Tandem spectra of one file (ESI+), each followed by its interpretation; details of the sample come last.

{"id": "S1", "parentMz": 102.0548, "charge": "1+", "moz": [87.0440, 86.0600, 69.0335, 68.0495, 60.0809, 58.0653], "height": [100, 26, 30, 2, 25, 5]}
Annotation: Best ion formula, uncertain: C4H8NO2+. Possibly formed in the source. RT = 91 s

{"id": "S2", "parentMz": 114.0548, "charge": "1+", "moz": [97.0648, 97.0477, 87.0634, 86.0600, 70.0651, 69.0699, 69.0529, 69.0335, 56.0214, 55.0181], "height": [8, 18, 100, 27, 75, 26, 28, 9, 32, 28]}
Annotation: Mass differences fit CO to 86.0600, CO2 to 70.0651. Peaks explained: 86.0600 C4H8NO+, 70.0651 C4H8N+, 55.0181 C3H3O+. Composition C5H8NO2+; not identified further. Some main peaks are unassigned, so the spectrum may be mixed. RT = 95 s

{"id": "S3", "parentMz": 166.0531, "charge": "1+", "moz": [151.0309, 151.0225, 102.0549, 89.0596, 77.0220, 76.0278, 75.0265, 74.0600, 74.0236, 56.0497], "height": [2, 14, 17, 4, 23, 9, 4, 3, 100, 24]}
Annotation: Peaks explained: 74.0236 C2H4NO2+, 56.0497 C3H6N+. [M+H]+ of C5H11NO3S, probably Methionine sulfoxide, C[S+]([O-])CCC(N)C(=O)O. Class: Carboxylic acids and derivatives. Confidence 0.79. RT = 95 s.
Possible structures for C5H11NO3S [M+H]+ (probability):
Methionine sulfoxide, C[S+]([O-])CCC(N)C(=O)O, p=0.79
other, p=0.21

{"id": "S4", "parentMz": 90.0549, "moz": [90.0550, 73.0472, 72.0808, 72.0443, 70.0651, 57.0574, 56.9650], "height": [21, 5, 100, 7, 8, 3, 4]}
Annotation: Composition C3H8NO2+; not identified further. RT = 96 s

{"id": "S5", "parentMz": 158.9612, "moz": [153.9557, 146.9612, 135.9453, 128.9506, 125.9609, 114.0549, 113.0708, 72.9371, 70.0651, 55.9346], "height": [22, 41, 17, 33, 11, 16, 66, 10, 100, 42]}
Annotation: Probably not a sample metabolite as such: iron adduct ion, FeC3H5NO3+. A better scan would help confirm this. Confidence 0.95. RT = 99 s

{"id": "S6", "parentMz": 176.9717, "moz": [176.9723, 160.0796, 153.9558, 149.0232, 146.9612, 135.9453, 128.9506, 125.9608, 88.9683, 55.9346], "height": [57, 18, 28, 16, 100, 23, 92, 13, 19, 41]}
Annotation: Reads as inorganic or metal-containing ion. Confidence 0.80. RT = 99 s

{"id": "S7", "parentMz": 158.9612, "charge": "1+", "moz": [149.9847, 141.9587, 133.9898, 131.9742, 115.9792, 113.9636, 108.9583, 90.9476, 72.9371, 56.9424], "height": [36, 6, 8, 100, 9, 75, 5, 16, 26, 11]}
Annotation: Reads as inorganic or metal-containing ion. Confidence 0.80. RT = 100 s

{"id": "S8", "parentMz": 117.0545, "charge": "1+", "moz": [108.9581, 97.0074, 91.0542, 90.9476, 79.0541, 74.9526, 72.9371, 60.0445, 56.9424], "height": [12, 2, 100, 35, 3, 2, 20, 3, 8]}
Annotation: Best ion formula, uncertain: C5H9O3+. Another ion of the same compound would help confirm this. Some main peaks are unassigned, so the spectrum may be mixed. RT = 100 s

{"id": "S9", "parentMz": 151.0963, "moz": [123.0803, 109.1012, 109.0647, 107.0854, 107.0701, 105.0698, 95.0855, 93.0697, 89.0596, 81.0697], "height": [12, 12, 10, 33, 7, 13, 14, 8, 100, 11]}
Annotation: Fragment formulas: 107.0701 C4H11O3+, 89.0596 C4H9O2+. Tentatively Triethylene glycol, OCCOCCOCCO (C6H14O4, [M+H]+). Class: Organooxygen compounds. Confidence 0.68. RT = 101 s.
Possible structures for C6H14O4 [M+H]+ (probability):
Triethylene glycol, OCCOCCOCCO, p=0.68
other, p=0.32

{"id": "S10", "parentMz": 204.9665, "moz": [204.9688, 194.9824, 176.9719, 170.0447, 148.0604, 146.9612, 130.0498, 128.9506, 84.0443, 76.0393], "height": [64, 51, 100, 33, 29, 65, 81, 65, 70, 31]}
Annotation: Probably not a sample metabolite as such: iron adduct ion, FeC4H7NO5+. Confidence 0.91. RT = 104 s

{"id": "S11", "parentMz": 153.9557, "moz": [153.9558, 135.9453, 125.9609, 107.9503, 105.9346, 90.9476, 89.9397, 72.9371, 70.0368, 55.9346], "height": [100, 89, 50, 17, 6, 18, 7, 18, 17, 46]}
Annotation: Probably not a sample metabolite as such: iron adduct ion, FeC2H5NO2Na+. Confidence 0.97. RT = 106 s

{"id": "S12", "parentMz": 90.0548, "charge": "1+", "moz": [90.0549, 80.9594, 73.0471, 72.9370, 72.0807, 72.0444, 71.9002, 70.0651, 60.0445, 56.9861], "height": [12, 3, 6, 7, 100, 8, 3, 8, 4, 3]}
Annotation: Composition C3H8NO2+; not identified further. RT = 107 s

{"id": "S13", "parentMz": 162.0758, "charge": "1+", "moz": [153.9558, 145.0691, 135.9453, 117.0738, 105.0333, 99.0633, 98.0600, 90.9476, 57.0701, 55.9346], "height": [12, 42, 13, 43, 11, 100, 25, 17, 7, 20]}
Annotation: Mass differences fit CH2O2 + H2O to 98.0600. Likely formula C6H11NO4 ([M+H]+, ion C6H12NO4+). Some main peaks are unassigned, so the spectrum may be mixed. RT = 107 s

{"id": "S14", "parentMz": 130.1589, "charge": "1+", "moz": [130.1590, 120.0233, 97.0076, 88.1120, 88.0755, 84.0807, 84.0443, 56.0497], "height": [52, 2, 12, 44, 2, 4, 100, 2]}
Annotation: Mass differences fit C3H6 to 88.1120. Composition C8H20N+; not identified further. RT = 108 s

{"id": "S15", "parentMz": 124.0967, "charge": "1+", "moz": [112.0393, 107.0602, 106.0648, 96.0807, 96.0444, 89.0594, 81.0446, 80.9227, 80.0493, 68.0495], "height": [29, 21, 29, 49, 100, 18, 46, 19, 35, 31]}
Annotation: Mass differences fit H2O + NH3 to 89.0594. RT = 108 s

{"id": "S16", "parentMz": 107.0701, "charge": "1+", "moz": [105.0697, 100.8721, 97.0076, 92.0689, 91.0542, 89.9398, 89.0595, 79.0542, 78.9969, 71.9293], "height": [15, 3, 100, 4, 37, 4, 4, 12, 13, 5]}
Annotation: Likely formula C4H10O3 ([M+H]+, ion C4H11O3+). Some main peaks are unassigned, so the spectrum may be mixed. RT = 109 s

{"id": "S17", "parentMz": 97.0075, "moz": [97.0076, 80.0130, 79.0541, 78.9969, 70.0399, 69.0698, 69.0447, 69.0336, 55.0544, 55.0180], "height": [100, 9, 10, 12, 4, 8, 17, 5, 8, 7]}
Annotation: Mass differences fit H2O to 78.9969. RT = 113 s

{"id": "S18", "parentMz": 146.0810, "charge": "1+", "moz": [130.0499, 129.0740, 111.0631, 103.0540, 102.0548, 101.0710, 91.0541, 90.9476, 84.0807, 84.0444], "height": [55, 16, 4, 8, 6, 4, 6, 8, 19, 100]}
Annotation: Main product ions: 130.0499 C5H8NO3+, 84.0444 C4H6NO+. Likely formula C6H11NO3 ([M+H]+, ion C6H12NO3+). Class: Carboxylic acids and derivatives. Confidence 0.82. RT = 113 s

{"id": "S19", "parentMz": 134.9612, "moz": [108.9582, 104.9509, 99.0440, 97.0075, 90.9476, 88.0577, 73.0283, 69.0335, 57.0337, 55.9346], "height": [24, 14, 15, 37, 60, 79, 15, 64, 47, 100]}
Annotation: Probably not a sample metabolite as such: iron adduct ion, FeCH5NO3+. Confidence 0.97. RT = 114 s

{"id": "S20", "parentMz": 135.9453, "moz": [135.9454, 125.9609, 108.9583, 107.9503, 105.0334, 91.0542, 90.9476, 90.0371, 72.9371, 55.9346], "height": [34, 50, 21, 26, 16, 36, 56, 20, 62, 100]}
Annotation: Reads as inorganic or metal-containing ion. Confidence 0.80. RT = 115 s

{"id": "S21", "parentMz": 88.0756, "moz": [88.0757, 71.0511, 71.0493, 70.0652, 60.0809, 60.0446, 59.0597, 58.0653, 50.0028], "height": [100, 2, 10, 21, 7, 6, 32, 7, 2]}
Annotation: Mass differences fit NH3 to 71.0493, H2O to 70.0652, CO to 60.0809, CH2O to 58.0653. Main product ions: 71.0493 C4H7O+, 70.0652 C4H8N+, 60.0809 C3H10N+, 58.0653 C3H8N+. Likely formula C4H9NO ([M+H]+, ion C4H10NO+). Confidence 1.00. RT = 116 s.
Possible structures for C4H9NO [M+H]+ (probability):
Butyramide, CCCC(N)=O, p=0.14
Isobutyramide, CC(C)C(N)=O, p=0.06
Morpholine, C1COCCN1, p=0.05
3-ethylaziridin-2-ol, CCC1NC1O, p=0.04
other, p=0.71

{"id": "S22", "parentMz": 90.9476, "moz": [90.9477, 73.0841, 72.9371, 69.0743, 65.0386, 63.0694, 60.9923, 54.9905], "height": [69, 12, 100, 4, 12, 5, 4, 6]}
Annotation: Mass differences fit H2O to 72.9371. RT = 117 s

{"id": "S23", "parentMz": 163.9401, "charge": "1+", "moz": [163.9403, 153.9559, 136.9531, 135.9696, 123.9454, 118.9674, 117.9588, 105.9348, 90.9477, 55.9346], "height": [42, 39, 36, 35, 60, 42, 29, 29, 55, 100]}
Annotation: Reads as inorganic or metal-containing ion. Confidence 0.80. RT = 118 s

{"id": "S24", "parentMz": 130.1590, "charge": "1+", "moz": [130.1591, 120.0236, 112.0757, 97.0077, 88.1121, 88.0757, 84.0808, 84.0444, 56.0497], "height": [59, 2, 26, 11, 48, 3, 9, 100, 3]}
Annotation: Mass differences fit C3H6 to 88.1121. Composition C8H20N+; not identified further. RT = 119 s

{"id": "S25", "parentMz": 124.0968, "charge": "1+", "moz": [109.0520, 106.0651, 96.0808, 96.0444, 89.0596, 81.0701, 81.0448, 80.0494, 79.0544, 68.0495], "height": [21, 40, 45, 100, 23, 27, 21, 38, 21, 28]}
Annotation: Mass differences fit H2O + NH3 to 89.0596. RT = 119 s

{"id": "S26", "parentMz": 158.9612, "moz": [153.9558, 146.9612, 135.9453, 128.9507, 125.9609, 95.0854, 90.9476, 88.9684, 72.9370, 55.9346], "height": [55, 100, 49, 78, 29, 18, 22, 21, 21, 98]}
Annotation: Reads as inorganic or metal-containing ion. Confidence 0.80. RT = 121 s

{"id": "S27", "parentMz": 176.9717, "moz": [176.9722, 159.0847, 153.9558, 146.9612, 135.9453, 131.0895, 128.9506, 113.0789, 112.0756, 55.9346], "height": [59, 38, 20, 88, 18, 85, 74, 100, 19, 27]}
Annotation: Probably not a sample metabolite as such: iron adduct ion, FeC3H7NO4+. Confidence 0.92. RT = 122 s

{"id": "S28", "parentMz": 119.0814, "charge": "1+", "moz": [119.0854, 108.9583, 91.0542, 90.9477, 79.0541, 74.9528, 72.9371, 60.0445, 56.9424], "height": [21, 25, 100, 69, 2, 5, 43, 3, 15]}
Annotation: Best ion formula, uncertain: C4H11N2O2+. The call may need more than this one scan. Some main peaks are unassigned, so the spectrum may be mixed. RT = 123 s

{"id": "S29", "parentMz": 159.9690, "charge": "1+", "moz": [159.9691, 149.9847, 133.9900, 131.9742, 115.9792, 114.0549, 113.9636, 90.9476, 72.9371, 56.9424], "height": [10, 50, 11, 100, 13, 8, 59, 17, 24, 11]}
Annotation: Reads as inorganic or metal-containing ion. Confidence 0.80. RT = 123 s

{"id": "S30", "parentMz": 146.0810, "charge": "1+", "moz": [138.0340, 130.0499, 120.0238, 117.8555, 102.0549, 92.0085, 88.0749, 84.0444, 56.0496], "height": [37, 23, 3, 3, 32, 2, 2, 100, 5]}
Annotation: Fragment formulas: 130.0499 C5H8NO3+, 102.0549 C4H8NO2+, 84.0444 C4H6NO+, 56.0496 C3H6N+. Likely formula C6H11NO3 ([M+H]+, ion C6H12NO3+). Class: Carboxylic acids and derivatives. Confidence 0.84. RT = 123 s

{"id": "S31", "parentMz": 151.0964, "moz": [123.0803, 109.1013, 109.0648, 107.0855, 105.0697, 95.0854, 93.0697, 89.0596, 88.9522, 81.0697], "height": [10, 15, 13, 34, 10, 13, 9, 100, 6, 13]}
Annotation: Tentatively Triethylene glycol, OCCOCCOCCO (C6H14O4, [M+H]+). Class: Organooxygen compounds. Confidence 0.67. RT = 124 s.
Possible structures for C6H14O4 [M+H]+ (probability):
Triethylene glycol, OCCOCCOCCO, p=0.67
other, p=0.33

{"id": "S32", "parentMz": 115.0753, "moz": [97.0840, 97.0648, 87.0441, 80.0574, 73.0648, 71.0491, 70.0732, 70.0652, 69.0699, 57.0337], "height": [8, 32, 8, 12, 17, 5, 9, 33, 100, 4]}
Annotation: Mass differences fit H2O to 97.0648, C2H2O to 73.0648, CH2O2 to 69.0699. Small ions: 97.0648 C6H9O+, 87.0441 C4H7O2+, 73.0648 C4H9O+, 71.0491 C4H7O+, 70.0652 C4H8N+, 69.0699 C5H9+. Commonly read as 70.0652 (proline immonium), though other structures fit. RT = 124 s

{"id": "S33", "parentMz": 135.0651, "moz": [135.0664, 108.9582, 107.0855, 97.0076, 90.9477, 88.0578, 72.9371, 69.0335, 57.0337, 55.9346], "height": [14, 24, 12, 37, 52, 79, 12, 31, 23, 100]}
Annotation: Main product ions: 69.0335 C4H5O+, 57.0337 C3H5O+. Likely formula C5H10O4 ([M+H]+, ion C5H11O4+). Some main peaks are unassigned, so the spectrum may be mixed. RT = 126 s

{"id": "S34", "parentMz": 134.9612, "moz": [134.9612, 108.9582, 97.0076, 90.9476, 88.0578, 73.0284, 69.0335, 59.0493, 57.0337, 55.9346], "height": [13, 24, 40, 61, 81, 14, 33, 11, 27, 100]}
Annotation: Probably not a sample metabolite as such: iron adduct ion, FeCH5NO3+. Confidence 0.97. RT = 126 s

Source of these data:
Species: Komagataella phaffii
Acquired on: Q Exactive HF
Sample: method: reverse phase, positive mode, DDA, Q Exactive HF
Data set: Komagataella phaffii metabolites RP ACN
Tags: yeast, RP, metabolites
